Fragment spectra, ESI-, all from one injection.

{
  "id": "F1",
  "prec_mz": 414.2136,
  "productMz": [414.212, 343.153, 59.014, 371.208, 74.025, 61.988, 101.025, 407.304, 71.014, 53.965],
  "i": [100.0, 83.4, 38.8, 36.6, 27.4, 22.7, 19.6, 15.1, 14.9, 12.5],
  "ion": ["C20H32NO8- (precursor)", "", "C2H3O2-", "C19H31O7- loss of HNCO", "C2H4NO2-", "", "C4H5O3-", "", "C3H3O2-", ""]
}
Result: Tentative composition C20H32NO8-. CE 27.5.

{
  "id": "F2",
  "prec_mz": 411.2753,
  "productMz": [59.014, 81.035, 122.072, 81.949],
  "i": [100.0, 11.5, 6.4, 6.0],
  "ion": ["C2H3O2-", "C5H5O-", "", ""]
}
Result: C23H39O6-; most likely C23H40O6 as [M-H]-. No structure assigned. CE 27.5.

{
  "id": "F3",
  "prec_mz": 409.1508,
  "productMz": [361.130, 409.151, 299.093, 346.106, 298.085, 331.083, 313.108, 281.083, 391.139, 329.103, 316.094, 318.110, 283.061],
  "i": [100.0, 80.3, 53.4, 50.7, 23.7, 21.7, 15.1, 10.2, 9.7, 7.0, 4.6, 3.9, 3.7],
  "ion": ["C19H21O7- loss of CH4O2", "C20H25O9- (precursor)", "C17H15O5-", "C18H18O7-•", "C17H14O5-•", "C17H15O7- loss of C3H10O2", "C18H17O5- loss of C2H8O4", "C17H13O4-", "C20H23O8- loss of H2O", "C18H17O6- loss of C2H8O3", "", "", ""]
}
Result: [M-H]- of C20H26O9; best candidate, uncertain: Bruceine D, CC1=CC(=O)C(O)C2(C)C1CC1OC(=O)C(O)C3(O)C4(C)OCC13C2C(O)C4O. CE 27.5.
Ranked candidates for C20H26O9 [M-H]-: Bruceine D, CC1=CC(=O)C(O)C2(C)C1CC1OC(=O)C(O)C3(O)C4(C)OCC13C2C(O)C4O (56%) | Shinjulactone M, CC1=CC(=O)C(O)C2(C)C1CC1OC(=O)CC3C(O)(CO)C(O)C4(O)OCC13C42 (13%) | not listed (31%)

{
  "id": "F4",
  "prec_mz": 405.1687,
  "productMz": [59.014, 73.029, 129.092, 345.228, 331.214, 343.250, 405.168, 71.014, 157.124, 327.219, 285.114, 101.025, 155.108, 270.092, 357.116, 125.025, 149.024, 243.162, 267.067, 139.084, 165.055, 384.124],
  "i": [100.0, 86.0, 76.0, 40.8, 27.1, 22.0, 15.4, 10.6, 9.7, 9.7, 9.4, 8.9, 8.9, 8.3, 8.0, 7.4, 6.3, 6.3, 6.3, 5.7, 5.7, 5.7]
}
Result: By mass alone: 157.124 C9H17O2-, 155.108 C9H15O2-, 129.092 C7H13O2-, 125.025 C6H5O3-, 101.025 C4H5O3-, 73.029 C3H5O2-, 71.014 C3H3O2-, 59.014 C2H3O2-. No confident formula. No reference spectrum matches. CE 27.5.

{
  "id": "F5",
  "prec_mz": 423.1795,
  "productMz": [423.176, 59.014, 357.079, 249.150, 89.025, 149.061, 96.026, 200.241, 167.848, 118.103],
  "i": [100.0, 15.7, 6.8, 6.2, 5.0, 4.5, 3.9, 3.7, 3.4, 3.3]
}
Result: By mass alone: 89.025 C3H5O3-, 59.014 C2H3O2-. No confident formula. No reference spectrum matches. CE 27.5.

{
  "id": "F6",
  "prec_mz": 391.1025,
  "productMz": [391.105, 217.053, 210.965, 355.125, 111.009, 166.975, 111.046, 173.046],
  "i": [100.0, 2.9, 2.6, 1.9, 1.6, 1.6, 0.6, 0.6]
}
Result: Precursor loses HCl to 355.125. By mass alone: 173.046 C7H9O5-, 111.046 C6H7O2-, 111.009 C5H3O3-. No confident formula. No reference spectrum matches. CE 27.5.

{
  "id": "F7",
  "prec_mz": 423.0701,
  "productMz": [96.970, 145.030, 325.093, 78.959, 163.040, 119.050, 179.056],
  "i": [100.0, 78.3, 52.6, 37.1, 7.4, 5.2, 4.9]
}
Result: Precursor loses H3PO4 to 325.093. Tentative formulas, best first: C15H20O12P-, score 0.85; C16H20ClO11-, score 0.09. The first would be C15H21O12P as [M-H]-. Assuming C15H20O12P-: assigned ions: 325.093 C15H17O8-, 179.056 C6H11O6-, 163.040 C9H7O3-, 145.030 C9H5O2-, 119.050 C8H7O-, 96.970 H2O4P-, 78.959 O3P-. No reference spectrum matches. CE 27.5.

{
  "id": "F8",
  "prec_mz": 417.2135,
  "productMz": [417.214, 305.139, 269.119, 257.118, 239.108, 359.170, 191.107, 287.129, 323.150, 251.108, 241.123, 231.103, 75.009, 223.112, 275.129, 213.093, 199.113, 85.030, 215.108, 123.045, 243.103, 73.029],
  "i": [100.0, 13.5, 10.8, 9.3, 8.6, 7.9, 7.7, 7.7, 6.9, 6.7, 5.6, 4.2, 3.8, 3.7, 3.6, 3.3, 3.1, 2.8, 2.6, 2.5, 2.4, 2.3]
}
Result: By mass alone: 123.045 C7H7O2-, 85.030 C4H5O2-, 75.009 C2H3O3-, 73.029 C3H5O2-. No confident formula. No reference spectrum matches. CE 27.5.

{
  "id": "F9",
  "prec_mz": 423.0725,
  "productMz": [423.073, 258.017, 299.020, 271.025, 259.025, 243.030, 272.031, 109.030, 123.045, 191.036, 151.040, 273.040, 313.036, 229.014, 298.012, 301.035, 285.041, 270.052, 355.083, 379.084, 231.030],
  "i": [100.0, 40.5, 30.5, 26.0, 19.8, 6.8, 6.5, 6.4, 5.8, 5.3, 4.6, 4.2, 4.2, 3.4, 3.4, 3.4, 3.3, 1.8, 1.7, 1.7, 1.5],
  "ion": ["C22H15O9- (precursor)", "", "", "", "C13H7O6-", "C13H7O5-", "", "C6H5O2-", "C7H7O2-", "", "C8H7O3-", "C14H9O6-", "C16H9O7-", "", "", "C15H9O7-", "C15H9O6-", "", "", "", ""]
}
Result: [M-H]- of C22H16O9; a weak lead is O=c1oc2cc(O)c3c(c2c2cc(O)c(O)cc12)OC(c1ccc(O)c(O)c1)C(O)C3 or something close to it. CE 27.5.
Ranked candidates for C22H16O9 [M-H]-: O=c1oc2cc(O)c3c(c2c2cc(O)c(O)cc12)OC(c1ccc(O)c(O)c1)C(O)C3 (39%) | not listed (61%)

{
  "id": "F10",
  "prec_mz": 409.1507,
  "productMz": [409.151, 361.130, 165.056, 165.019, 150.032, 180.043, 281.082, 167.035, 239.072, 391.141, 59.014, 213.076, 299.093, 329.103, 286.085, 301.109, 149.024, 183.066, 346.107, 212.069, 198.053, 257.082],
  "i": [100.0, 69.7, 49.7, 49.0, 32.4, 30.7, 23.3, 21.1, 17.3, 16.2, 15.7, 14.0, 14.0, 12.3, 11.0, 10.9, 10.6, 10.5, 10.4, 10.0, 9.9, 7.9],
  "ion": ["C20H25O9- (precursor)", "C19H21O7- loss of CH4O2", "C9H9O3-", "C8H5O4-", "C8H6O3-•", "C9H8O4-•", "C17H13O4-", "C8H7O4-", "", "C20H23O8- loss of H2O", "C2H3O2-", "C10H13O5-", "C17H15O5-", "C18H17O6- loss of C2H8O3", "C16H14O5-•", "C17H17O5-", "C8H5O3-", "C9H11O4-", "C18H18O7-•", "C10H12O5-•", "C9H10O5-•", "C15H13O4-"]
}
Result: [M-H]- of C20H26O9; a weak lead is COc1cc(C(O)C(CO)Oc2ccc(C(O)C(O)CO)cc2OC)ccc1O or something close to it. CE 27.5.

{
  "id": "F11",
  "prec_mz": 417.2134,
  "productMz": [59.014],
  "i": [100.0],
  "ion": ["C2H3O2-"]
}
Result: C20H33O9-; most likely C20H34O9 as [M-H]-. No structure assigned. CE 27.5.

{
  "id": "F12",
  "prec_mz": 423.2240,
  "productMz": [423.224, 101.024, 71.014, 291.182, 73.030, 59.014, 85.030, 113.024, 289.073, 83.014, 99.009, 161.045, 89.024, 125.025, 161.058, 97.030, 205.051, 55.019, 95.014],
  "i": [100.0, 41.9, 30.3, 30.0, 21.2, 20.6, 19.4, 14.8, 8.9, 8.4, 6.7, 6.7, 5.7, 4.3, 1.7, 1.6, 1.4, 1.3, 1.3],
  "ion": ["C19H35O10- (precursor)", "C4H5O3-", "C3H3O2-", "C14H27O6-", "C3H5O2-", "C2H3O2-", "C4H5O2-", "C5H5O3-", "", "C4H3O2-", "C4H3O3-", "C6H9O5-", "C3H5O3-", "C6H5O3-", "", "", "", "", ""]
}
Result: [M-H]- of C19H36O10; a weak lead is CCCCCCCCOC1OC(COC2OCC(O)C(O)C2O)C(O)C(O)C1O or something close to it. CE 27.5.

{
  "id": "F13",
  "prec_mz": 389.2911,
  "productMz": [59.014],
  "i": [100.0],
  "ion": ["C2H3O2-"]
}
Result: C21H41O6-; most likely C21H42O6 as [M-H]-. No structure assigned. CE 27.5.

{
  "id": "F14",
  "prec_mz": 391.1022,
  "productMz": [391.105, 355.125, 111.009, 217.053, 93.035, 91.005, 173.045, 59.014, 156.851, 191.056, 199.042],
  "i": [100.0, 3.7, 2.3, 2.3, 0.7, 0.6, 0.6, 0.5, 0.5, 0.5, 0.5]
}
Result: Precursor loses HCl to 355.125. By mass alone: 111.009 C5H3O3-, 93.035 C6H5O-, 59.014 C2H3O2-. No confident formula. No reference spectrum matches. CE 27.5.

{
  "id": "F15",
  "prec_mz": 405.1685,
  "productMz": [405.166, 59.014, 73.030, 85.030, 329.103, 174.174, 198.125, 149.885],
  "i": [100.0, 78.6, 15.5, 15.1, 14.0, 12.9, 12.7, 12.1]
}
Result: By mass alone: 85.030 C4H5O2-, 73.030 C3H5O2-, 59.014 C2H3O2-. No confident formula. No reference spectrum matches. CE 27.5.

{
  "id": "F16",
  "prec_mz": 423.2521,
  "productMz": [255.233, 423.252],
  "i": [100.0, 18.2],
  "ion": ["C16H31O2-", "C20H40O7P- (precursor)"]
}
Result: [M-H]- of C20H41O7P; a weak lead is CCCCCCCCCCCCCCCC(=O)OCC(O)COP(=O)(O)OC or something close to it. CE 27.5.
Ranked candidates for C20H41O7P [M-H]-: CCCCCCCCCCCCCCCC(=O)OCC(O)COP(=O)(O)OC (54%) | CCCCCCCCCCCCCCCC(=O)OC(CO)COP(=O)(O)OC (in silico) (4%) | (2-methoxy-3-phosphonooxypropyl) hexadecanoate, CCCCCCCCCCCCCCCC(=O)OCC(COP(=O)(O)O)OC (4%) | not listed (38%)

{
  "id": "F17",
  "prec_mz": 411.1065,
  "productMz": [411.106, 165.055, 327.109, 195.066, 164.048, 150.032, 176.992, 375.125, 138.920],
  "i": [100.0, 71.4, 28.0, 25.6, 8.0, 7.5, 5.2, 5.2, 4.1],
  "ion": ["C16H24ClO10- (precursor)", "C9H9O3-", "C15H19O8- loss of CH5ClO2", "C10H11O4-", "C9H8O3-•", "C8H6O3-•", "", "", ""]
}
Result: C16H24ClO10-; most likely C16H24O10 as [M+Cl]-. No structure assigned. CE 27.5.
Ranked candidates for C16H24O10 [M+Cl]-: Guaiacylglycerol 2-glucoside, COc1cc(C(O)C(CO)OC2OC(CO)C(O)C(O)C2O)ccc1O (34%) | COc1cc(C(CO)C(O)OC2OC(CO)C(O)C(O)C2O)ccc1O (3%) | not listed (63%)

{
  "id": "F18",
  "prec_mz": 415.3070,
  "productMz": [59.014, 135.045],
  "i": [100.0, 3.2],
  "ion": ["C2H3O2-", ""]
}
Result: C23H43O6-; most likely C23H44O6 as [M-H]-. No structure assigned. CE 27.5.

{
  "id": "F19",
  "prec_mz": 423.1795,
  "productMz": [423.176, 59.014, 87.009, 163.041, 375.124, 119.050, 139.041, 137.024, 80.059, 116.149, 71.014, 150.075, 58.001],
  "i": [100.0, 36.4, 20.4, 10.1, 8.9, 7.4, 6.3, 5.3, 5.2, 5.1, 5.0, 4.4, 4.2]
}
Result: By mass alone: 137.024 C7H5O3-, 87.009 C3H3O3-, 71.014 C3H3O2-, 59.014 C2H3O2-. No confident formula. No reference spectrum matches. CE 27.5.

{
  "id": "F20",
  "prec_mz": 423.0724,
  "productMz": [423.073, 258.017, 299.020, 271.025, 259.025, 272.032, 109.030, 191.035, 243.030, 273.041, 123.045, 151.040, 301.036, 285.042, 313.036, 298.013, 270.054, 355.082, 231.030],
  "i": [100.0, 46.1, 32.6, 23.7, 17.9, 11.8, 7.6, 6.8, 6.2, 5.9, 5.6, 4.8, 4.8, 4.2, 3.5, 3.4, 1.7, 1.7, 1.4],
  "ion": ["C22H15O9- (precursor)", "", "", "", "C13H7O6-", "C14H8O6-•", "C6H5O2-", "C10H7O4-", "C13H7O5-", "C14H9O6-", "C7H7O2-", "C8H7O3-", "C15H9O7-", "C15H9O6-", "C16H9O7-", "", "", "", ""]
}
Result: [M-H]- of C22H16O9; a weak lead is O=c1oc2cc(O)c3c(c2c2cc(O)c(O)cc12)OC(c1ccc(O)c(O)c1)C(O)C3 or something close to it. CE 27.5.
Ranked candidates for C22H16O9 [M-H]-: O=c1oc2cc(O)c3c(c2c2cc(O)c(O)cc12)OC(c1ccc(O)c(O)c1)C(O)C3 (39%) | not listed (61%)

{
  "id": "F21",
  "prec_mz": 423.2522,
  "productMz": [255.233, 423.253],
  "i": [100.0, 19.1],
  "ion": ["C16H31O2-", "C20H40O7P- (precursor)"]
}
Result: [M-H]- of C20H41O7P; a weak lead is CCCCCCCCCCCCCCCC(=O)OCC(O)COP(=O)(O)OC or something close to it. Class: Glycerophospholipids. CE 27.5.
Ranked candidates for C20H41O7P [M-H]-: CCCCCCCCCCCCCCCC(=O)OCC(O)COP(=O)(O)OC (55%) | CCCCCCCCCCCCCCCC(=O)OC(CO)COP(=O)(O)OC (in silico) (4%) | (2-methoxy-3-phosphonooxypropyl) hexadecanoate, CCCCCCCCCCCCCCCC(=O)OCC(COP(=O)(O)O)OC (4%) | not listed (37%)

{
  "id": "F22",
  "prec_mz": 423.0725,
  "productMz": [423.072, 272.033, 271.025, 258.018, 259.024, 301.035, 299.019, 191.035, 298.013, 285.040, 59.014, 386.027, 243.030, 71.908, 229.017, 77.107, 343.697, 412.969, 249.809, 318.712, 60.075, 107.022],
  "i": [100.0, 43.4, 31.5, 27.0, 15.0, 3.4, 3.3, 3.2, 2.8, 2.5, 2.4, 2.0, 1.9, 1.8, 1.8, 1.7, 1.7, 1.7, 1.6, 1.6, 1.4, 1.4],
  "ion": ["C22H15O9- (precursor)", "C14H8O6-•", "", "", "C13H7O6-", "C15H9O7-", "", "C10H7O4-", "", "C15H9O6-", "C2H3O2-", "", "C13H7O5-", "", "", "", "", "", "", "", "", ""]
}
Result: [M-H]- of C22H16O9; a weak lead is O=c1oc2cc(O)c3c(c2c2cc(O)c(O)cc12)OC(c1ccc(O)c(O)c1)C(O)C3 or something close to it. CE 27.5.
Ranked candidates for C22H16O9 [M-H]-: O=c1oc2cc(O)c3c(c2c2cc(O)c(O)cc12)OC(c1ccc(O)c(O)c1)C(O)C3 (39%) | not listed (61%)

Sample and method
Organism listed for the study: Taxus wallichiana var. chinensis
Acquired on: Q Exactive
Study: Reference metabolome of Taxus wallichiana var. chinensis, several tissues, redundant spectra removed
